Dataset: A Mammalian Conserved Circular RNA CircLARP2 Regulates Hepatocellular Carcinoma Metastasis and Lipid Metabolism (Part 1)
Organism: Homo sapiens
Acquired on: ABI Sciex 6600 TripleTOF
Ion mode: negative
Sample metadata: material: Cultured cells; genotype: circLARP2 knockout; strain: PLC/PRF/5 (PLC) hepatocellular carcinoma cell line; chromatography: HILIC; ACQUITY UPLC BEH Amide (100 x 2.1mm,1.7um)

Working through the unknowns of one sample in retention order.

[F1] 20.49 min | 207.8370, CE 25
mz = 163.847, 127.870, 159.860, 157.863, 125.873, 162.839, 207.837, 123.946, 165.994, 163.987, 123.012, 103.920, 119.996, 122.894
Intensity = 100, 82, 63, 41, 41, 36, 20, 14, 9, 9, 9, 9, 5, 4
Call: Likely inorganic or metal-containing ion. Confidence 0.80.

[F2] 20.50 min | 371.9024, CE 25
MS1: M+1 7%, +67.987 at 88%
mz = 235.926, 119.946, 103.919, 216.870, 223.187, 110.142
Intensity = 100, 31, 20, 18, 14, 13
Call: Likely inorganic or metal-containing ion. This scan alone may not settle the call. Confidence 0.78.

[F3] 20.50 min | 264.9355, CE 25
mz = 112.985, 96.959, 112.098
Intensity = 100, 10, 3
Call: Likely inorganic or metal-containing ion. This scan alone may not settle the call. Confidence 0.78. The spectrum may be mixed.

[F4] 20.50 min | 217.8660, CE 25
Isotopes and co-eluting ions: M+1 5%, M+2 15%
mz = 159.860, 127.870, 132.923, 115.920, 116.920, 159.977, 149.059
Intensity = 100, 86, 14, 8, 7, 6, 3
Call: Likely inorganic or metal-containing ion. Confidence 0.80.

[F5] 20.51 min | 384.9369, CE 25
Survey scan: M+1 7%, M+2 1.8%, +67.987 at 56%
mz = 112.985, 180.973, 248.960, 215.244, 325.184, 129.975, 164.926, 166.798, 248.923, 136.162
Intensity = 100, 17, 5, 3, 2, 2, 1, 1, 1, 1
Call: Probably not a sample metabolite as such: salt cluster ion, C6O6F9Na2-. Confidence 0.96.

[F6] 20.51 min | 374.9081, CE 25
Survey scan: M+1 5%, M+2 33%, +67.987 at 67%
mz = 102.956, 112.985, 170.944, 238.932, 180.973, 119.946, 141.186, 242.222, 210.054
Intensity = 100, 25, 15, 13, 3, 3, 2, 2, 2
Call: Probably not a sample metabolite as such: salt cluster ion, C5H5O10ClNa5-. Confidence 0.97.

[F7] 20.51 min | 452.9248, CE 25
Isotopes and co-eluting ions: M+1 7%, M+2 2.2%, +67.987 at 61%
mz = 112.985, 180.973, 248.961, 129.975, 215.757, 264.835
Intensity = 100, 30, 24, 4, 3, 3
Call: Likely inorganic or metal-containing ion. Confidence 0.80.

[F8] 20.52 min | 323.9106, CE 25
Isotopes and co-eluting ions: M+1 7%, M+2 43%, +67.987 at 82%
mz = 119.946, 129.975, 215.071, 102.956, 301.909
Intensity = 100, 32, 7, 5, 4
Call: Likely inorganic or metal-containing ion. This scan alone may not settle the call. Confidence 0.78.

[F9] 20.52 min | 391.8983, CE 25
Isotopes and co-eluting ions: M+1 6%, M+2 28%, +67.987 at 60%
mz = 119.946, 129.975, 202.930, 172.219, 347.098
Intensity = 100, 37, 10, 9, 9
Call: Likely inorganic or metal-containing ion. Confidence 0.65.

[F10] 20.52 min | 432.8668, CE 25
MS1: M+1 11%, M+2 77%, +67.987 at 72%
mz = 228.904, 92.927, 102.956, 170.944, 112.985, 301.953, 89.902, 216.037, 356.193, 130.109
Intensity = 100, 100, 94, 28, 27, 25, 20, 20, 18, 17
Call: Likely inorganic or metal-containing ion. Confidence 0.80.

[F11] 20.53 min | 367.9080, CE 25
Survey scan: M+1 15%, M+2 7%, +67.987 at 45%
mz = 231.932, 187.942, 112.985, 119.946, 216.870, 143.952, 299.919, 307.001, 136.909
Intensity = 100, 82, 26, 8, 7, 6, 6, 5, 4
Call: Likely inorganic or metal-containing ion. Confidence 0.80.

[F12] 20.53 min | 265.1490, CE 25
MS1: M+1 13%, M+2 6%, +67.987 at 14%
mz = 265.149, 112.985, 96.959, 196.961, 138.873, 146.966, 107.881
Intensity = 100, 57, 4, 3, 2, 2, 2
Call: Likely inorganic or metal-containing ion. Confidence 0.80.

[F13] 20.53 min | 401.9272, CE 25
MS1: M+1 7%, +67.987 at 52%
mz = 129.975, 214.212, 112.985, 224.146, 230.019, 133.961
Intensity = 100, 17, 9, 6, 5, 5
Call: Likely inorganic or metal-containing ion. Confidence 0.65.

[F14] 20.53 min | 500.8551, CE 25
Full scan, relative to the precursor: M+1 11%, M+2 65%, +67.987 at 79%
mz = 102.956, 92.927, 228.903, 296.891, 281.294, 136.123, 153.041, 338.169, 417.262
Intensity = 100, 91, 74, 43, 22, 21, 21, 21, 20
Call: Likely inorganic or metal-containing ion. Confidence 0.80.

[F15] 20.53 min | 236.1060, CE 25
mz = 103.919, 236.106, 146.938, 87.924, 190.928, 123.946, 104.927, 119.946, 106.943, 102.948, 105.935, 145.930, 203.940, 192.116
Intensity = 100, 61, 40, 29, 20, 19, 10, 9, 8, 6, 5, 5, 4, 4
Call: Likely inorganic or metal-containing ion. Confidence 0.80. The spectrum may be mixed.

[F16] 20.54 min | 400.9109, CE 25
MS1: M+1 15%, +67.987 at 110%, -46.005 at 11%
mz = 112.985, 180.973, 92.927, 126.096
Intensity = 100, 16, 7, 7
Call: Likely inorganic or metal-containing ion. Confidence 0.65.

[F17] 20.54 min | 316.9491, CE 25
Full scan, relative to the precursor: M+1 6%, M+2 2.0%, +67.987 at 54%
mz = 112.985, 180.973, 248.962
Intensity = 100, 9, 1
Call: Probably not a sample metabolite as such: salt cluster ion, C5HO6F6Na2-. Confidence 0.95.

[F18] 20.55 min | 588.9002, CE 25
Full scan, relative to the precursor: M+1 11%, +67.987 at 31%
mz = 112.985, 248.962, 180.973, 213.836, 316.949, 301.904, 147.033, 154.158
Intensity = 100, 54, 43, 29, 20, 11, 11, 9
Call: Likely inorganic or metal-containing ion. Confidence 0.80.

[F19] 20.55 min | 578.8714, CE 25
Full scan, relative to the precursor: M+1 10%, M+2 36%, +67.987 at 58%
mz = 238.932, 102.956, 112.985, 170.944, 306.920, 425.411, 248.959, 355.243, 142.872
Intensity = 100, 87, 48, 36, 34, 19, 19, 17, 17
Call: Likely inorganic or metal-containing ion. Confidence 0.80.

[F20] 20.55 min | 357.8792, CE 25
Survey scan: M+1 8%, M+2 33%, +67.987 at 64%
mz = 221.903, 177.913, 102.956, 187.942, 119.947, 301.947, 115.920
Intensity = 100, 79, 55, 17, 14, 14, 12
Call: Likely inorganic or metal-containing ion. Confidence 0.80.

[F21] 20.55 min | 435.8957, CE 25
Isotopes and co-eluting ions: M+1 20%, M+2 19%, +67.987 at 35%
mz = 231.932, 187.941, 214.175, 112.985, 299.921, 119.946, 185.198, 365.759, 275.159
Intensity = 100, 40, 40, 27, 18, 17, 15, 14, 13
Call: Likely inorganic or metal-containing ion. Confidence 0.80.

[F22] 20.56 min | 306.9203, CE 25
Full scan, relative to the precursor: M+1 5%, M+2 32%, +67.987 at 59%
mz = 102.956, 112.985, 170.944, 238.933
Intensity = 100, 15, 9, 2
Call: Likely inorganic or metal-containing ion. Confidence 0.80.

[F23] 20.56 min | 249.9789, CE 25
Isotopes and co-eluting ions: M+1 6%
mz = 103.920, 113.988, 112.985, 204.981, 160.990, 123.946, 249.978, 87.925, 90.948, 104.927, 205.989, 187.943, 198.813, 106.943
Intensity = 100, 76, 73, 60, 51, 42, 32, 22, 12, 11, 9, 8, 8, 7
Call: Likely inorganic or metal-containing ion. Confidence 0.80.

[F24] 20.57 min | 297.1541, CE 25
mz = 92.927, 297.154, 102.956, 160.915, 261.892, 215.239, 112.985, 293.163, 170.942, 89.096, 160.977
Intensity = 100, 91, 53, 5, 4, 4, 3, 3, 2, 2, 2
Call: Likely inorganic or metal-containing ion. Confidence 0.80. The spectrum may be mixed.

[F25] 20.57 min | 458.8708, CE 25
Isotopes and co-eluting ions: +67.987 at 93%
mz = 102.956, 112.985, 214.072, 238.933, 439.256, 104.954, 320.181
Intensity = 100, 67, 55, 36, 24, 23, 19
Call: Likely inorganic or metal-containing ion. Confidence 0.80.

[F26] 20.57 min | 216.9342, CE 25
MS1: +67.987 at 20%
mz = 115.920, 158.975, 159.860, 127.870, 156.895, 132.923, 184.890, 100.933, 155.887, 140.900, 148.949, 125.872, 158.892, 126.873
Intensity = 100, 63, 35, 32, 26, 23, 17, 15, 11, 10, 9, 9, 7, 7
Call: Likely inorganic or metal-containing ion. Confidence 0.80.

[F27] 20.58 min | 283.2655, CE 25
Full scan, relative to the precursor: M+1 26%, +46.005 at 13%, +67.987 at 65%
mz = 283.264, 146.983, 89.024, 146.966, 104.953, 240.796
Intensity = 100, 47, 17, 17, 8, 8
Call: Best ion formula, uncertain: C18H35O2-.

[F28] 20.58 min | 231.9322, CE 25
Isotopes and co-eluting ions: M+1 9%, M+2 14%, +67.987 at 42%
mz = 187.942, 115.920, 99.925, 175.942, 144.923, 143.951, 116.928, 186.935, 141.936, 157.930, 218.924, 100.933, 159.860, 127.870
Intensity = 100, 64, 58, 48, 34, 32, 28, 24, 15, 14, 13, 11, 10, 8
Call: Likely inorganic or metal-containing ion. Confidence 0.80.

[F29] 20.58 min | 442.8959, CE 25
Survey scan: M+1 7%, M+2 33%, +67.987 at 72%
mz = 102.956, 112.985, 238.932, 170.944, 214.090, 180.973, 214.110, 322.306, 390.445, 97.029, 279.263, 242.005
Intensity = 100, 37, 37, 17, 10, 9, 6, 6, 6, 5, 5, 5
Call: Likely inorganic or metal-containing ion. Confidence 0.80.
